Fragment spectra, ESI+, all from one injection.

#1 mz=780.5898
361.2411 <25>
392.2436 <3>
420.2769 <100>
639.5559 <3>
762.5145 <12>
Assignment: Composition C45H83NO7P+; not identified further. A better scan would help confirm this. tR 23.0 min.

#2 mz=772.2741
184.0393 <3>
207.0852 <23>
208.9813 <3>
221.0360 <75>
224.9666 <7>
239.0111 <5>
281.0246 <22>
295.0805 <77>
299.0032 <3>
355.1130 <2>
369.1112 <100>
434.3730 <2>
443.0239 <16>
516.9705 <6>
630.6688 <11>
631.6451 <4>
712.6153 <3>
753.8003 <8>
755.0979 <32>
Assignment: Reads as siloxane background ion. A better scan would help confirm this. Confidence 0.93. tR 23.8 min.

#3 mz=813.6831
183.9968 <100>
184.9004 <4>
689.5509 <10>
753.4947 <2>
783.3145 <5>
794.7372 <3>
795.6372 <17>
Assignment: Tentative composition C47H94N2O6P+. A better scan would help confirm this. Some main peaks are unassigned, so the spectrum may be mixed. tR 23.0 min.

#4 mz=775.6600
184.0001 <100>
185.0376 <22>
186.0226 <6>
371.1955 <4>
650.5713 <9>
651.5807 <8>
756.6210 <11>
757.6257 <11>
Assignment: Tentatively the lipid PE-Cer 42:1;O2 (C44H89N2O6P, [M+H]+). What was isolated is the M+2 isotope of that ion. Confidence 0.54. tR 22.7 min.

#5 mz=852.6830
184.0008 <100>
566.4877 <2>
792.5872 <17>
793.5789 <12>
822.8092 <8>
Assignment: Likely the lipid PC O-42:4 (C50H94NO7P, [M+H]+). A better scan would help confirm this. Confidence 0.75. tR 24.0 min.
Peak assignments: 184.0008 C3H7NO6P+

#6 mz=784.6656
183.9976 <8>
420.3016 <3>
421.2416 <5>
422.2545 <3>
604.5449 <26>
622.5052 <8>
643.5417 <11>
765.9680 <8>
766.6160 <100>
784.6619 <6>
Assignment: Tentative composition C46H90NO8+. A better scan would help confirm this. Some main peaks are unassigned, so the spectrum may be mixed. tR 23.4 min.

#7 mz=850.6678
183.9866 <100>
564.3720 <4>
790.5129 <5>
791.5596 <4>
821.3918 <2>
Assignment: Composition C50H93NO7P+; not identified further. A better scan would help confirm this. tR 23.0 min.

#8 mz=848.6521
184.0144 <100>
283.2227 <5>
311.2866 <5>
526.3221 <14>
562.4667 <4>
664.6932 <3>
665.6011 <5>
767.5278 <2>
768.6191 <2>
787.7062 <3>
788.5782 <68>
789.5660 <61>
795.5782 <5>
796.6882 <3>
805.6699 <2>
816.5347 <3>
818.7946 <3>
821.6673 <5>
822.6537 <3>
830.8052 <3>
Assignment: Tentative composition C50H91NO7P+. A better scan would help confirm this. tR 22.8 min.

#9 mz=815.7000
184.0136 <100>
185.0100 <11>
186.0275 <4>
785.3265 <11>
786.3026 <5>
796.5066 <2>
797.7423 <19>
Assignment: Composition C47H96N2O6P+; not identified further. A better scan would help confirm this. Confidence 0.91. tR 23.7 min.

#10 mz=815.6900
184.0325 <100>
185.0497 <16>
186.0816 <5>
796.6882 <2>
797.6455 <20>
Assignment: Tentative composition C47H94N2O6P+. What was isolated is the M+2 isotope of that ion. tR 23.6 min.

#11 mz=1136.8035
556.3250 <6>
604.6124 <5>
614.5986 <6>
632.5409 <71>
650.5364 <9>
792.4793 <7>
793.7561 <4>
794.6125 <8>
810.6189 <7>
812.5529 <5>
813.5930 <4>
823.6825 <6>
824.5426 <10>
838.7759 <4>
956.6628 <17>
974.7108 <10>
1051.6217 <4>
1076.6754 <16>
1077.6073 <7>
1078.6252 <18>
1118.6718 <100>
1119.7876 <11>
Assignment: Tentative composition C60H114NO18+. A better scan would help confirm this. tR 23.7 min.

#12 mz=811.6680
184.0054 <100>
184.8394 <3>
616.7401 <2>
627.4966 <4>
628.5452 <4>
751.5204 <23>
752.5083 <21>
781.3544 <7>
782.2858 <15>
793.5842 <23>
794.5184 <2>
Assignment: Tentative composition C47H92N2O6P+. A better scan would help confirm this. Some main peaks are unassigned, so the spectrum may be mixed. tR 22.9 min.

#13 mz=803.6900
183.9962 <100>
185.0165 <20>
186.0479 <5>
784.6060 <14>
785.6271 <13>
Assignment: Tentative composition C46H94N2O6P+. What was isolated is the M+2 isotope of that ion. tR 23.9 min.

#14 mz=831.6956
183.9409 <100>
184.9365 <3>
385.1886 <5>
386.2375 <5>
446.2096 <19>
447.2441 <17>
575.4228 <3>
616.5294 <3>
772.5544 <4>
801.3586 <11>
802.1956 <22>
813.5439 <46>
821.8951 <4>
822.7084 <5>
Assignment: Tentative composition C47H96N2O7P+. A better scan would help confirm this. Some main peaks are unassigned, so the spectrum may be mixed. tR 22.8 min.

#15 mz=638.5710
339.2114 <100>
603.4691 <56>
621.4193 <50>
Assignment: Tentative composition C39H76NO5+. Some main peaks are unassigned, so the spectrum may be mixed. tR 23.2 min.

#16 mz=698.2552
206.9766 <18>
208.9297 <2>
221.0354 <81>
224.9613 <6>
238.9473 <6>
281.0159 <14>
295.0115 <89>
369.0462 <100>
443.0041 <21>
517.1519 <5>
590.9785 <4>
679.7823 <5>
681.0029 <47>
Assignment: Reads as siloxane background ion. A better scan would help confirm this. Confidence 0.93. tR 23.0 min.

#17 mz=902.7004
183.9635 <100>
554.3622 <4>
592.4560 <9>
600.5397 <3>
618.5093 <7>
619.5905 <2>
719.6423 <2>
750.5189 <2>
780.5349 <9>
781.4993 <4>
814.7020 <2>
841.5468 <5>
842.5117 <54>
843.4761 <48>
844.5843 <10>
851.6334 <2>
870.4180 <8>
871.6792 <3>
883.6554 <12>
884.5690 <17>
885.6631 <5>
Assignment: Tentative composition C54H97NO7P+. A better scan would help confirm this. tR 23.7 min.

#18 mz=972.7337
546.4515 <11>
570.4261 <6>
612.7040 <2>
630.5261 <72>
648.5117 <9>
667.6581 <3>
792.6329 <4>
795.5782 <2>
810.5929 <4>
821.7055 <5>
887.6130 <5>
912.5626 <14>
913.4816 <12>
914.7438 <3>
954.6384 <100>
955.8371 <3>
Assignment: Composition C54H102NO13+; not identified further. A better scan would help confirm this. tR 22.9 min.

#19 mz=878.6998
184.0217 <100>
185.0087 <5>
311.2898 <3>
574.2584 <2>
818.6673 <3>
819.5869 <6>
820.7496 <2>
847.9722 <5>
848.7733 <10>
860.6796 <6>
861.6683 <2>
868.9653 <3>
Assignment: Tentative composition C52H97NO7P+. A better scan would help confirm this. Some main peaks are unassigned, so the spectrum may be mixed. tR 23.7 min.

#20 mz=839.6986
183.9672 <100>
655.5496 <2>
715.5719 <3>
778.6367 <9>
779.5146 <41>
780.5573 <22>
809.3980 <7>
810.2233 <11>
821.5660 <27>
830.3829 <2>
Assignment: Tentative composition C49H96N2O6P+. A better scan would help confirm this. tR 23.4 min.

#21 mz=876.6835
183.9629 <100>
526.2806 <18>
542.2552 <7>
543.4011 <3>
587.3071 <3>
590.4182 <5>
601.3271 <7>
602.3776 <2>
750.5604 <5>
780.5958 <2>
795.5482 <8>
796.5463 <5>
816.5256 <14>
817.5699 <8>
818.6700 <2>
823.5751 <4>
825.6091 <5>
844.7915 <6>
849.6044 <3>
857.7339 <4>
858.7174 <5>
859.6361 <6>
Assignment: Tentative composition C52H95NO7P+. A better scan would help confirm this. tR 23.8 min.

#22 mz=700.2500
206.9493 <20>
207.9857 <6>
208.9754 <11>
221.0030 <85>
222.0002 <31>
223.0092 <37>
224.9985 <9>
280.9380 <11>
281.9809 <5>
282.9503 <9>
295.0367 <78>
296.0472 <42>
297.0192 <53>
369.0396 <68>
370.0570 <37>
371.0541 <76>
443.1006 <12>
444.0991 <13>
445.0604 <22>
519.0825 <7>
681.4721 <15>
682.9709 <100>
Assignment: Reads as siloxane background ion. A better scan would help confirm this. Confidence 0.93. tR 23.0 min.

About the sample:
Species: Homo sapiens
Instrument: LTQ Velos ETD
Study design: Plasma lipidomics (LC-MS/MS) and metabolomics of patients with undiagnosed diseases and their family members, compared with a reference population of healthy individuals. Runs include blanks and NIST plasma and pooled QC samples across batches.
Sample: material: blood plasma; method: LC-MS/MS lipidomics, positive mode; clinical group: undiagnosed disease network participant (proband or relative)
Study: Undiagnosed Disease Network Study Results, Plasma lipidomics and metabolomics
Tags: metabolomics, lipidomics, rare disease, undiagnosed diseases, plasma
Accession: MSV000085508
